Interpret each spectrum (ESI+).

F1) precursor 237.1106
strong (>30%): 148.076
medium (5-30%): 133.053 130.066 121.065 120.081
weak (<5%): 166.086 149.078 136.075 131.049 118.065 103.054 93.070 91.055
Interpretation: Ion formula probably C11H18NaO4+. Another ion of the same compound would help confirm this. Much of the strong signal is not assigned to this ion. Retention 36 s.

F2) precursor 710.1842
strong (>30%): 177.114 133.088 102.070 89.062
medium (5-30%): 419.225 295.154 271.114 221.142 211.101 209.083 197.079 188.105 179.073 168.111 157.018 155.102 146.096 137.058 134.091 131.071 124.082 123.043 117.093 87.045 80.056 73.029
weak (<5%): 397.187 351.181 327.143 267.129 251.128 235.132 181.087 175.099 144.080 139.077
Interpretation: Low-mass fragments fit 89.062 C4H9O2+, 87.045 C4H7O2+, 73.029 C3H5O2+. No confident formula. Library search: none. Retention 318 s.

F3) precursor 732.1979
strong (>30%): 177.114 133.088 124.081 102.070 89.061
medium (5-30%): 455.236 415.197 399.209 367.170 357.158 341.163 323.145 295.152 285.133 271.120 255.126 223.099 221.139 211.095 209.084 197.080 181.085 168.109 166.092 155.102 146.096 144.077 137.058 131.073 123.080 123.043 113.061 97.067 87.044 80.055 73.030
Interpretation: Low-mass fragments fit 97.067 C6H9O+, 89.061 C4H9O2+, 87.044 C4H7O2+, 73.030 C3H5O2+. No confident formula. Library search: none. Retention 320 s.

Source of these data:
Organism or sample type: Homo sapiens
Instrument: maXis
This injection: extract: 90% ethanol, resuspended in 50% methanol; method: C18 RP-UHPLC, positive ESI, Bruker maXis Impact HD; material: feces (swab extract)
Data set: feeding study
Repository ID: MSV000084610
